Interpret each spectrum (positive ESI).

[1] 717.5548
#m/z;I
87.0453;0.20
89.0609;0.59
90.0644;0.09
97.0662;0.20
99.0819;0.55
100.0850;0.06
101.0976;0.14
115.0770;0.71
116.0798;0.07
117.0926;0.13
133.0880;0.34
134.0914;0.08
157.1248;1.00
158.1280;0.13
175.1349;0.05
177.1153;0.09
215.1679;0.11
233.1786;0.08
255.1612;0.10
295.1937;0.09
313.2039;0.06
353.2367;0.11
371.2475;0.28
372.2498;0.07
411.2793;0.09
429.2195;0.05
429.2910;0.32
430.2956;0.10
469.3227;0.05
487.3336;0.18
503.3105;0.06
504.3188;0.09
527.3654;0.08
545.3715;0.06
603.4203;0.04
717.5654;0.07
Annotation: Tentative composition C36H78NO12+. What was isolated is the M+1 isotope of that ion. Eluted at 13.1 min.

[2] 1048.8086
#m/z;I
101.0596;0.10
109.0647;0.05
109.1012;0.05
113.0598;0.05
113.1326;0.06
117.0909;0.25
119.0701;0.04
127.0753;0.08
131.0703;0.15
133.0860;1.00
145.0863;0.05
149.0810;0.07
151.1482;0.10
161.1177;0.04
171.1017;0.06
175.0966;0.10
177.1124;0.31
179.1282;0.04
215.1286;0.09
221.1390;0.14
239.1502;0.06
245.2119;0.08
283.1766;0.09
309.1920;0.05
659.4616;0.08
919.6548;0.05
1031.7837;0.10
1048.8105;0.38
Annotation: Mass differences fit NH3 to 1031.7837. Low-mass fragments fit 171.1017 C9H15O3+, 151.1482 C11H19+, 149.0810 C6H13O4+, 145.0863 C7H13O3+, 133.0860 C6H13O3+, 131.0703 C6H11O3+, 117.0909 C6H13O2+, 113.1326 C8H17+, 113.0598 C6H9O2+, 109.1012 C8H13+, 109.0647 C7H9O+, 101.0596 C5H9O2+. Eluted at 13.2 min.

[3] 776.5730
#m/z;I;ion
87.0439;0.15;C4H7O2+
89.0596;1.00;C4H9O2+
113.0708;0.07;
131.0703;0.05;C6H11O3+
133.0859;0.84;C6H13O3+
175.0968;0.04;C8H15O4+
177.1124;0.21;C8H17O4+
221.1390;0.07;C10H21O5+
455.2548;0.11;
495.2664;0.07;
591.3616;0.30;
603.5364;0.04;
604.5403;0.08;
Annotation: Tentative composition C38H82NO14+. Likely class: Organooxygen compounds. Eluted at 13.2 min.
Candidates for C38H78O14 [M+NH4]+, with the chance of each: CCCCCCCCCCCCOCCOCCOCCOCCOCCOCCOCCOCCOCCOCCOCCOCCOCCO, p=42%; none of these, p=58%

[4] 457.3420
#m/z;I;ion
120.9660;0.78;
233.0916;1.00;C8H19NaO4P+
251.1024;0.05;
345.2168;0.81;C16H35NaO4P+
457.3423;0.65;C24H51NaO4P+ precursor
Annotation: Likely Tris(2-ethylhexyl)phosphate, CCCCC(CC)COP(=O)(OCC(CC)CCCC)OCC(CC)CCCC (C24H51O4P, [M+Na]+). Likely class: Organic phosphoric acids and derivatives. Eluted at 13.1 min.
Candidates for C24H51O4P [M+Na]+, with the chance of each: Tris(2-ethylhexyl)phosphate, CCCCC(CC)COP(=O)(OCC(CC)CCCC)OCC(CC)CCCC, p=85%; trioctyl phosphate, CCCCCCCCOP(=O)(OCCCCCCCC)OCCCCCCCC, p=5%; none of these, p=10%

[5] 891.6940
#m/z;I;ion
120.9659;0.11;
233.0913;0.25;C8H19NaO4P+
345.2160;0.32;C16H35NaO4P+
457.3408;1.00;C24H51NaO4P+
Annotation: Composition C48H102NaO8P2+; not identified further. This scan alone may not settle the call. Eluted at 13.1 min.

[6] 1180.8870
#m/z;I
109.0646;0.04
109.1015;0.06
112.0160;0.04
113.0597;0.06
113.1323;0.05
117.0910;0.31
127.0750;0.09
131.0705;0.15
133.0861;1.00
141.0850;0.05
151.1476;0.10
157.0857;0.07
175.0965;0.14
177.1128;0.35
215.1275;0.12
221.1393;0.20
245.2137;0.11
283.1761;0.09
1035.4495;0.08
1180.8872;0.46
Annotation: Low-mass fragments fit 151.1476 C11H19+, 133.0861 C6H13O3+, 131.0705 C6H11O3+, 117.0910 C6H13O2+, 113.1323 C8H17+, 113.0597 C6H9O2+, 109.1015 C8H13+. Eluted at 13.1 min.

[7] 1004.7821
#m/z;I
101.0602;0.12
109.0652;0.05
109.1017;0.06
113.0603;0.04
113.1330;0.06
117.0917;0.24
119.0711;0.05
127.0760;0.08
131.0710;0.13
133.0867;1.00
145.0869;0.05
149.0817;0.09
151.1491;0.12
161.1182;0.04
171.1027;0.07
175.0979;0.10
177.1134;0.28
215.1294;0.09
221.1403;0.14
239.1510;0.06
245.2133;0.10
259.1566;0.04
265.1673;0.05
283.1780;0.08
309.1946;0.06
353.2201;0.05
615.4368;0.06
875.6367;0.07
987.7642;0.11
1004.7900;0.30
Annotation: Low-mass fragments fit 133.0867 C6H13O3+, 131.0710 C6H11O3+, 117.0917 C6H13O2+, 113.1330 C8H17+, 109.1017 C8H13+, 101.0602 C5H9O2+. Eluted at 13.3 min.

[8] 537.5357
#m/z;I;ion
281.2964;0.33;C18H37N2+
282.2804;1.00;C18H36NO+
299.3070;0.33;C18H39N2O+
537.5370;0.06;C34H69N2O2+ precursor
Annotation: Likely N-[2-(hexadecanoylamino)ethyl]hexadecanamide, CCCCCCCCCCCCCCCC(=O)NCCNC(=O)CCCCCCCCCCCCCCC or a close isomer (C34H68N2O2, [M+H]+). Likely class: Fatty Acyls. Eluted at 13.2 min.
Candidates for C34H68N2O2 [M+H]+, with the chance of each: N-[2-(hexadecanoylamino)ethyl]hexadecanamide, CCCCCCCCCCCCCCCC(=O)NCCNC(=O)CCCCCCCCCCCCCCC, p=73%; 2-hexyl-N-[2-(2-hexyldecanoylamino)ethyl]decanamide, CCCCCCCCC(CCCCCC)C(=O)NCCNC(=O)C(CCCCCC)CCCCCCCC, p=4%; none of these, p=23%

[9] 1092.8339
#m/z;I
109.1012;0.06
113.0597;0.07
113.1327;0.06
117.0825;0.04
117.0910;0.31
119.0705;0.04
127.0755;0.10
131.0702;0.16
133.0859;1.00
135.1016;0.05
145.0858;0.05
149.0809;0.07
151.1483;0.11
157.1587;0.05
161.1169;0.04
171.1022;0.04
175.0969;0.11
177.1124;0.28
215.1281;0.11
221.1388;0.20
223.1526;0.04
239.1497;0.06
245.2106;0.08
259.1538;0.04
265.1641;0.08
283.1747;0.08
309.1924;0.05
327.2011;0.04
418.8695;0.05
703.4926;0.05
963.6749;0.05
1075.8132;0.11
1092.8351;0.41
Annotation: Low-mass fragments fit 151.1483 C11H19+, 133.0859 C6H13O3+, 131.0702 C6H11O3+, 117.0910 C6H13O2+, 113.1327 C8H17+, 113.0597 C6H9O2+, 109.1012 C8H13+. Eluted at 13.2 min.

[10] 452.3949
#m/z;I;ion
89.0593;1.00;
133.0856;0.62;
151.0962;0.06;C6H15O4+
177.1121;0.07;
195.1226;0.07;C8H19O5+
239.1490;0.73;C10H23O6+
Annotation: Likely CCCCCCCCCCCCCCOCCOCCOCCOCCOCCO or a close isomer (C24H50O6, [M+NH4]+). Likely class: Organooxygen compounds. Eluted at 13.2 min.
Candidates for C24H50O6 [M+NH4]+, with the chance of each: CCCCCCCCCCCCCCOCCOCCOCCOCCOCCO, p=75%; none of these, p=25%

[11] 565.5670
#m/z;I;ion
281.2958;0.33;C18H37N2+
282.2796;1.00;C18H36NO+
299.3062;0.32;C18H39N2O+
309.3269;0.31;C20H41N2+
310.3110;0.95;C20H40NO+
327.3373;0.31;C20H43N2O+
565.5660;0.11;C36H73N2O2+ precursor
Annotation: Likely N-[2-(hexadecanoylamino)ethyl]octadecanamide, CCCCCCCCCCCCCCCCCC(=O)NCCNC(=O)CCCCCCCCCCCCCCC or a close isomer (C36H72N2O2, [M+H]+). Likely class: Fatty Acyls. Eluted at 13.0 min.
Candidates for C36H72N2O2 [M+H]+, with the chance of each: N-[2-(hexadecanoylamino)ethyl]octadecanamide, CCCCCCCCCCCCCCCCCC(=O)NCCNC(=O)CCCCCCCCCCCCCCC, p=73%; none of these, p=27%

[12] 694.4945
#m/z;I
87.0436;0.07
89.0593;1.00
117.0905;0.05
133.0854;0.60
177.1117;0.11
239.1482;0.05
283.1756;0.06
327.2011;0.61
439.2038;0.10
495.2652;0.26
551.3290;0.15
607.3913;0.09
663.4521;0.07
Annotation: Low-mass fragments fit 89.0593 C4H9O2+, 87.0436 C4H7O2+. Eluted at 13.2 min.

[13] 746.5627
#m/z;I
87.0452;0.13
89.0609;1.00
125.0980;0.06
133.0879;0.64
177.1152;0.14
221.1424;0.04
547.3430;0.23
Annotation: Tentative composition C37H80NO13+. Eluted at 13.3 min.

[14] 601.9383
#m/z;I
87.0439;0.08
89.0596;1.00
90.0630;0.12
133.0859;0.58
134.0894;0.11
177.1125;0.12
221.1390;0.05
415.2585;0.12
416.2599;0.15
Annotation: Low-mass fragments fit 133.0859 C6H13O3+, 89.0596 C4H9O2+, 87.0439 C4H7O2+. Eluted at 13.1 min.

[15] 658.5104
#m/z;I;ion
87.0439;0.08;C4H7O2+
89.0596;1.00;C4H9O2+
90.0630;0.13;
133.0858;0.59;C6H13O3+
134.0892;0.13;
177.1121;0.12;C8H17O4+
459.2795;0.12;C20H43O11+
460.2829;0.18;
Annotation: Likely formula C33H68O11 ([M+NH4]+, ion C33H72NO11+). Likely class: Organooxygen compounds. Eluted at 13.0 min.
Candidates for C33H68O11 [M+NH4]+, with the chance of each: CCCCCCCCCCCC(C)OCCOCCOCCOCCOCCOCCOCCOCCOCCOCCO, p=21%; C13-Alcohol-10-ethoxylate, CCCCCCCCCCCCCOCCOCCOCCOCCOCCOCCOCCOCCOCCOCCO, p=17%; none of these, p=62%

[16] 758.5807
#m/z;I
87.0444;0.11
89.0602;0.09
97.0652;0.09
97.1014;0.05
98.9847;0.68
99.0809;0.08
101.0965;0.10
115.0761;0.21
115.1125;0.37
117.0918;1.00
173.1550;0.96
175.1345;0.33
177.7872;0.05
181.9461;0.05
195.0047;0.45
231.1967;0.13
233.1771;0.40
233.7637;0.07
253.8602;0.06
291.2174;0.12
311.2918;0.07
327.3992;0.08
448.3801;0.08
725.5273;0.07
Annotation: Low-mass fragments fit 117.0918 C6H13O2+, 115.1125 C7H15O+, 115.0761 C6H11O2+, 101.0965 C6H13O+, 99.0809 C6H11O+, 97.1014 C7H13+, 97.0652 C6H9O+, 89.0602 C4H9O2+, 87.0444 C4H7O2+. Eluted at 13.1 min.

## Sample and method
Organism: Burkholderia
Mass spectrometer: Orbitrap ID-X
Study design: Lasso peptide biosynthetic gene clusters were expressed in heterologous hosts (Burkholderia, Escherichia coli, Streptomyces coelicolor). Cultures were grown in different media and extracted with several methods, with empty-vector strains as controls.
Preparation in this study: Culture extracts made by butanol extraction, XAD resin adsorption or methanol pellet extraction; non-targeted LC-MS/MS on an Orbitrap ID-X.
This injection: extract: XAD resin; method: Orbitrap ID-X LC-MS/MS; medium: 2S4G
Study: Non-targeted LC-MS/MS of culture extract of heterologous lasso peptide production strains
